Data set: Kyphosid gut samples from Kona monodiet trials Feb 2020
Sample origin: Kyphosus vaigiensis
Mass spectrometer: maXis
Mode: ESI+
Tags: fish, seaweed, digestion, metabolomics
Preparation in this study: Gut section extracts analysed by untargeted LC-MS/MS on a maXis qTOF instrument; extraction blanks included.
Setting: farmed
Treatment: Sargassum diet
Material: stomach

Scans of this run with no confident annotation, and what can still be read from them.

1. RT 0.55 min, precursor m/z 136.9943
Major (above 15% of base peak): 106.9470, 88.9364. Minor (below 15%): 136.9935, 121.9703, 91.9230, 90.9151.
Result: Reads as inorganic or metal-containing ion. Estimated probability 0.80.

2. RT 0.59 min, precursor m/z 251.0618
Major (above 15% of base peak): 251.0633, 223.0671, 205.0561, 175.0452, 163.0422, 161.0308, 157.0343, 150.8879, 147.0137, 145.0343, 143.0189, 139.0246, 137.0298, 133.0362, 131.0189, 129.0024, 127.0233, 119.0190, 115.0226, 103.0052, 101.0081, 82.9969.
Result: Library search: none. No formula scored well. Neutral losses: CO to 223.0671, CH2O2 to 205.0561, C5H8O4 to 119.0190.

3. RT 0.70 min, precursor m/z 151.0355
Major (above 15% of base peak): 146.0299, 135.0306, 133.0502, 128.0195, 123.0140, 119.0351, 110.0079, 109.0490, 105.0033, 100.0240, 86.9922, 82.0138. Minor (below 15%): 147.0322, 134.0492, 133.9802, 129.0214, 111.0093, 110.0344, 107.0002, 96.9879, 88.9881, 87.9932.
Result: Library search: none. No formula scored well. Low-mass fragments fit 110.0344 C4H4N3O+.

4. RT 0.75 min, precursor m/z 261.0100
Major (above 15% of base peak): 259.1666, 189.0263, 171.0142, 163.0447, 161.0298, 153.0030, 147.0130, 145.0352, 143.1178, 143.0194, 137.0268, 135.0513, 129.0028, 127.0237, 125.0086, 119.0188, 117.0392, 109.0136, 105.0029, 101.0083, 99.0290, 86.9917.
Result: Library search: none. No formula scored well.

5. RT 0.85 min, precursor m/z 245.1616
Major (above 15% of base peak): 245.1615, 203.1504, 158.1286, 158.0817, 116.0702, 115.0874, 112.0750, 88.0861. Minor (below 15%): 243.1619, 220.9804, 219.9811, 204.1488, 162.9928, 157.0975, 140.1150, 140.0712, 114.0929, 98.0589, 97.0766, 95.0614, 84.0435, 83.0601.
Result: Main product ions: 203.1504 C8H19N4O2+, 158.0817 C7H12NO3+, 116.0702 C5H10NO2+. Best ion formula, uncertain: C10H21N4O3+. Likely class: Carboxylic acids and derivatives. Estimated probability 0.53.

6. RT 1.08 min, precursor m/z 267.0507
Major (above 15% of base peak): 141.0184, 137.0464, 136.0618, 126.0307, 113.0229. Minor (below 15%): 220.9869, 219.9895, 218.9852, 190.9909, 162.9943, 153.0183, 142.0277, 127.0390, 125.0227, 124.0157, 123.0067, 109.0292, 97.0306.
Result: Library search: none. No formula scored well. Neutral losses: C2H8NO4P to 126.0307. Low-mass fragments fit 113.0229 C5H5O3+.

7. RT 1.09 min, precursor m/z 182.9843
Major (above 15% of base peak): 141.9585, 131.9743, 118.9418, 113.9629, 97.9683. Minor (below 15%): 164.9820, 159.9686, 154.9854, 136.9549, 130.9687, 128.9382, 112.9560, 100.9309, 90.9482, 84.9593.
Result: Reads as inorganic or metal-containing ion. Estimated probability 0.80.

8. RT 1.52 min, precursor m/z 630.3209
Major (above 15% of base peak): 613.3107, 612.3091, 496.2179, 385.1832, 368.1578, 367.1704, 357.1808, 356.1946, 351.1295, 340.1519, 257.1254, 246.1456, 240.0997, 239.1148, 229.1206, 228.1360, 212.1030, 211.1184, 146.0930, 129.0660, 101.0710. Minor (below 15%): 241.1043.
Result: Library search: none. Formula candidates: C31H42F2N7O5+, score 0.47; C34H41FN7O4+, score 0.47. Neutral losses: H2O to 612.3091. Low-mass fragments fit 129.0660 C5H9N2O2+, 101.0710 C4H9N2O+.

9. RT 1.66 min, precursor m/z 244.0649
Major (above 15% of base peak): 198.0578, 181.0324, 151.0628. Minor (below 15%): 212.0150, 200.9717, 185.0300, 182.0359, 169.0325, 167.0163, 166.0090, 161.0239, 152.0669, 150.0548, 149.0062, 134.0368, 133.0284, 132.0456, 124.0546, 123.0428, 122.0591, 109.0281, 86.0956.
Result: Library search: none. Formula candidates: C10H14NO4S+, score 0.64. Top candidate: [M+H]+ of C10H13NO4S. Under C10H14NO4S+: peaks explained: 198.0578 C9H12NO2S+, 181.0324 C9H9O2S+.

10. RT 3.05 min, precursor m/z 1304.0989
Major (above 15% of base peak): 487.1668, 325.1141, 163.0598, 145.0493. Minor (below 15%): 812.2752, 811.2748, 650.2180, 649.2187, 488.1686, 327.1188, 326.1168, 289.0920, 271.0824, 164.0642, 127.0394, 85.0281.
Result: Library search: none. No formula scored well. Low-mass fragments fit 127.0394 C6H7O3+, 85.0281 C4H5O2+.

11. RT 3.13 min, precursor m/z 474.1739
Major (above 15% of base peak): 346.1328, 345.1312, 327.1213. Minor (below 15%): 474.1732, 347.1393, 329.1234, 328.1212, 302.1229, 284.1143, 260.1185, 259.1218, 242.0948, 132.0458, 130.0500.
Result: Fragment formulas: 345.1312 C15H17N6O4+, 328.1212 C19H14N5O+, 302.1229 C13H20NO7+. [M+H]+ of C20H23N7O7, probably Folinic acid, Nc1nc(=O)c2c([nH]1)NCC(CNc1ccc(C(=O)NC(CCC(=O)O)C(=O)O)cc1)N2C=O. Likely class: Carboxylic acids and derivatives. Estimated probability 0.75.
Structure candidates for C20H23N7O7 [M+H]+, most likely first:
- Folinic acid, Nc1nc(=O)c2c([nH]1)NCC(CNc1ccc(C(=O)NC(CCC(=O)O)C(=O)O)cc1)N2C=O, p=75%
- CN1C(=O)c2nc(N)nc(=O)n2CC1CNc1ccc(C(=O)NC(CCC(=O)O)C(=O)O)cc1, p=5%
- 10-Formyltetrahydrofolate, Nc1nc2c(c(=O)[nH]1)NC(CN(C=O)c1ccc(C(=O)NC(CCC(=O)O)C(=O)O)cc1)CN2, p=3%
- something else, p=17%

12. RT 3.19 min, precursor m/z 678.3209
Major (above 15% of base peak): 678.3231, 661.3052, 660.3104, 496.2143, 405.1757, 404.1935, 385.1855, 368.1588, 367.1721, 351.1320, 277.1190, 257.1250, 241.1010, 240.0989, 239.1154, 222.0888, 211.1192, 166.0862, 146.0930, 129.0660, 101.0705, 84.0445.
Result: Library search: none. Formula candidates: C37H48N3O7S+, score 0.16. Neutral losses: H2O to 660.3104. Low-mass fragments fit 129.0660 C5H9N2O2+, 101.0705 C4H9N2O+, 84.0445 C4H6NO+.

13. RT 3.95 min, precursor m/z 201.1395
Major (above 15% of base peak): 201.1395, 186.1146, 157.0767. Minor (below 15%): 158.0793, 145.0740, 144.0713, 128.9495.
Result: Best ion formula, uncertain: C13H17N2+. Estimated probability 0.52.
Structure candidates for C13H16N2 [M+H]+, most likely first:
- 4a-methyl-2,3,4,5-tetrahydro-1H-phenazine, CC12CCCCC1=Nc1ccccc1N2, p=11%
- something else, p=89%

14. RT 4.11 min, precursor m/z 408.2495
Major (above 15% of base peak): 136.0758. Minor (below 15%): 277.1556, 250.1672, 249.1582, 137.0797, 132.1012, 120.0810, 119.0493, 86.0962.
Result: Main product ions: 136.0758 C8H10NO+, 120.0810 C8H10N+, 86.0962 C5H12N+. Tentatively Tyr-Leu-Ile, CCC(C)C(NC(=O)C(CC(C)C)NC(=O)C(N)Cc1ccc(O)cc1)C(=O)O or a related isomer (C21H33N3O5, [M+H]+). Estimated probability 0.52.
Structure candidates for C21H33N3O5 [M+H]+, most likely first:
- Tyr-Leu-Leu, CC(C)CC(NC(=O)C(CC(C)C)NC(=O)C(N)Cc1ccc(O)cc1)C(=O)O, p=4%
- Tyr-Leu-Ile, CCC(C)C(NC(=O)C(CC(C)C)NC(=O)C(N)Cc1ccc(O)cc1)C(=O)O, p=4%
- Neurotensin 11-13, CCC(C)C(NC(=O)C(N)Cc1ccc(O)cc1)C(=O)NC(CC(C)C)C(=O)O, p=3%
- Leu-Tyr-Ile, CCC(C)C(NC(=O)C(Cc1ccc(O)cc1)NC(=O)C(N)CC(C)C)C(=O)O, p=3%
- something else, p=86%

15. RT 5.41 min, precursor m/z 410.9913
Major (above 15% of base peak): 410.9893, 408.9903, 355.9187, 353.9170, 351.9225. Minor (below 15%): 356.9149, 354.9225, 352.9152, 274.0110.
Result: Reads as inorganic or metal-containing ion. Estimated probability 0.80.

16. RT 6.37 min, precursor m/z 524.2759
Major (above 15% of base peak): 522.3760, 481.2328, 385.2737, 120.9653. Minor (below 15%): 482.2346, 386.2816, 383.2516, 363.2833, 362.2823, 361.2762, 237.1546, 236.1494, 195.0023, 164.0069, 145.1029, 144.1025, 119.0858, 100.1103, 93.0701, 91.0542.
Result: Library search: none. No formula scored well. Low-mass fragments fit 144.1025 C7H14NO2+, 119.0858 C9H11+, 93.0701 C7H9+.
